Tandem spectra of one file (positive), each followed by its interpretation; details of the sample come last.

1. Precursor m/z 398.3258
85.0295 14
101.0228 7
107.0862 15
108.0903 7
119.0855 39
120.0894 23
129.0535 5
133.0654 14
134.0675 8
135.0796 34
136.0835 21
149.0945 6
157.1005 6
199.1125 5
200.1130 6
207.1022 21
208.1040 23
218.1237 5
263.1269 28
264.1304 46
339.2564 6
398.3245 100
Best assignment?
Tentative composition C23H44NO4+. tR 1.2 min.

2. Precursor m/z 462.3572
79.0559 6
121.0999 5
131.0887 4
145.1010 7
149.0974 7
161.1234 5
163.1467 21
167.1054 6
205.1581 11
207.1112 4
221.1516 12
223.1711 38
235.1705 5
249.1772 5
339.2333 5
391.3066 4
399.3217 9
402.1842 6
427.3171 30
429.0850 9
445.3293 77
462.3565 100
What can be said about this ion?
Tentative composition C28H48NO4+. A better scan would help confirm this. tR 1.2 min.

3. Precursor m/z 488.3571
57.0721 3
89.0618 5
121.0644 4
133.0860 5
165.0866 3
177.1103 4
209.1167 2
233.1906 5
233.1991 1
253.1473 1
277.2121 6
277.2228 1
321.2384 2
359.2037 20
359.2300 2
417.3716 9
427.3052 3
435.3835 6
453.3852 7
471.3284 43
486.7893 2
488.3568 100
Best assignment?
The ion is C26H50NO7+. A better scan would help confirm this. tR 1.2 min.

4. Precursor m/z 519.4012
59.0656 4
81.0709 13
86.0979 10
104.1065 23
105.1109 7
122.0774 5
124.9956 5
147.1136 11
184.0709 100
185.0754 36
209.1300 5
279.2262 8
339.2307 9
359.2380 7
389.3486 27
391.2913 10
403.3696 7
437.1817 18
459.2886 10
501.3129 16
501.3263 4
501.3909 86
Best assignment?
Neutral losses: H2O to 501.3909. Low-mass fragments fit 104.1065 C5H14NO+, 81.0709 C6H9+. tR 1.2 min.

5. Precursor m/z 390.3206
81.0712 1
83.0865 2
85.1018 1
95.0864 2
97.1014 2
111.1175 1
113.0969 2
123.1182 1
133.1001 1
195.0360 2
196.0420 2
235.2411 1
245.2260 3
253.2542 3
263.2354 4
281.2463 18 C18H33O2+
299.2579 5 C18H35O3+ (loss of C3H9NO2)
355.2839 100 C21H39O4+ (loss of H2O + NH3)
373.2938 16 C21H41O5+ (loss of NH3)
390.3210 7 precursor
What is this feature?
Ion C21H44NO5+, likely [M+NH4]+ of C21H40O5; structure open. Likely class: Glycerolipids. tR 1.3 min.

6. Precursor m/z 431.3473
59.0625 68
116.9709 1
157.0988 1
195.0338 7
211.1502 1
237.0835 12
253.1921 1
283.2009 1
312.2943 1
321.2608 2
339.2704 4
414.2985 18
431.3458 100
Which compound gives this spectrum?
The ion is C23H47N2O5+. Another ion of the same compound would help confirm this. tR 1.3 min.

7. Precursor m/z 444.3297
89.0597 3
119.0879 4
121.0637 8
133.0840 4
165.0911 11 C10H13O2+
177.1170 4
209.1180 7 C12H17O3+
221.1376 3
227.1326 2
233.1891 7 C16H25O+
253.1439 4
265.1447 3
271.1519 3
277.2153 12
315.1790 52 C16H27O6+
391.3092 3
391.3182 2
399.2061 3
399.2503 11
409.3297 6
427.3036 88 C24H43O6+ (loss of NH3)
444.3313 100 precursor
Best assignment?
Likely CC(C)(C)CC(C)(C)c1ccc(OCCOCCOCCOCCOCCO)cc1 (C24H42O6, [M+NH4]+). Likely class: Benzene and substituted derivatives. tR 1.3 min.
Possible structures for C24H42O6 [M+NH4]+ (probability): 0.72 CC(C)(C)CC(C)(C)c1ccc(OCCOCCOCCOCCOCCO)cc1; 0.05 CCCCCC(C)(C)c1ccc(OCCOCCOCCOCCOCCO)cc1; 0.23 something else

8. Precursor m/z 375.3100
59.0638 5
67.0622 6
95.0856 6 C7H11+
97.0681 5
107.0886 10
121.0996 15
135.1112 7
137.1335 5 C10H17+
149.1280 8
151.1463 5
181.1221 5 C11H17O2+
181.1620 5
199.1646 4
247.2423 57 C18H31+
256.9503 5
265.2521 85 C18H33O+
283.2596 13
314.9853 33
315.1625 7
339.2903 79 C21H39O3+ (loss of 2 H2O)
357.2994 100 C21H41O4+ (loss of H2O)
358.2628 7
Annotation?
Tentatively the lipid MG 18:0;O (C21H42O5, [M+H]+). tR 1.3 min.

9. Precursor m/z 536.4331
223.1671 9
275.1866 4 C14H27O5+
277.2147 4 C18H29O2+
345.2774 4 C23H37O2+
369.2756 9
377.2891 7
381.2967 4
389.3412 9 C26H45O2+
391.2855 7 C24H39O4+
403.3494 4
405.2971 21
419.3169 8 C26H43O4+
447.3642 8 C32H47O+ (loss of H11NO4)
455.3878 6 C31H51O2+ (loss of CH7NO3)
460.1808 6
465.3718 18 C32H49O2+ (loss of H9NO3)
478.1937 22
483.3789 24
501.3922 100 C32H53O4+ (loss of H2O + NH3)
503.1140 6
518.4208 4
519.4042 49 C32H55O5+ (loss of NH3)
What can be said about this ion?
Ion C32H58NO5+, likely [M+NH4]+ of C32H54O5; structure open. tR 1.4 min.

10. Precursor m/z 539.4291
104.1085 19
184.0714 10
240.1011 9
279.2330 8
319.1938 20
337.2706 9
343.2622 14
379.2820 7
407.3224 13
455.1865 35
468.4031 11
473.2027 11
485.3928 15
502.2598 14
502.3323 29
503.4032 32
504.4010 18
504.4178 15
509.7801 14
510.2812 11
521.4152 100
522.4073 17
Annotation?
Tentative composition C32H59O6+. A better scan would help confirm this. tR 1.4 min.

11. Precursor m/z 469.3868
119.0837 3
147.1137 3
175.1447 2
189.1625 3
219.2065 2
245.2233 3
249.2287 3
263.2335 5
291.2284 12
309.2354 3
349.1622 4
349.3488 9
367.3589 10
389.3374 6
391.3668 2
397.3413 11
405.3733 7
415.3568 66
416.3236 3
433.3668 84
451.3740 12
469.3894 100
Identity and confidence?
Neutral losses: 2 H2O to 433.3668, 3 H2O to 415.3568. tR 1.5 min.

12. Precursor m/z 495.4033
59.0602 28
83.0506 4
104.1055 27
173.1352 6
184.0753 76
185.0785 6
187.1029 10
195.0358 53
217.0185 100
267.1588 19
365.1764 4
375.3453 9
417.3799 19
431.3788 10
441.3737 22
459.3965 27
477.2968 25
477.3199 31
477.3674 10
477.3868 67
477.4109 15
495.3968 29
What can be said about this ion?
Neutral losses: 3 H2O to 441.3737. Low-mass fragments fit 59.0602 C2H7N2+. tR 1.5 min.

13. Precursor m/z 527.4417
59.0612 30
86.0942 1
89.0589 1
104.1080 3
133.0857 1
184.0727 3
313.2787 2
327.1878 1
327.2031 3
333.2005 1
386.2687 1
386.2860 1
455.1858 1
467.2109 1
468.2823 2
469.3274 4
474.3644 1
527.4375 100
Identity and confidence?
Low-mass fragments fit 104.1080 C5H14NO+, 59.0612 C2H7N2+. Candidate ion formulas, none certain: C30H59N2O5+, score 0.33. tR 1.5 min.

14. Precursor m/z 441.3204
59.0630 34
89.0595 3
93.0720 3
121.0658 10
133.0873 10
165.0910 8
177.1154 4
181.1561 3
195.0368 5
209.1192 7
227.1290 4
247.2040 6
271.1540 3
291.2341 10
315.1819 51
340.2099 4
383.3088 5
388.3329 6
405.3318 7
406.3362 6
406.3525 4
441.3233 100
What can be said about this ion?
Tentative composition C25H45O6+. A better scan would help confirm this. tR 1.6 min.

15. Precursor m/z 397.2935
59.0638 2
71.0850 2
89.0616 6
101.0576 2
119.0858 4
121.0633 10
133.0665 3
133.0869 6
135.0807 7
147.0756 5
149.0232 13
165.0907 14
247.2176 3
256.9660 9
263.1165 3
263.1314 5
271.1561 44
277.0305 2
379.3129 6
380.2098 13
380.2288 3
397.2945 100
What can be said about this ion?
Low-mass fragments fit 147.0756 C5H11N2O3+, 133.0869 C6H13O3+, 119.0858 C9H11+, 71.0850 C5H11+. tR 1.7 min.

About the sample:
Source: Homo sapiens
Material: fasted plasma
Method: positive mode QTOF
Clinical group: healthy control
Study: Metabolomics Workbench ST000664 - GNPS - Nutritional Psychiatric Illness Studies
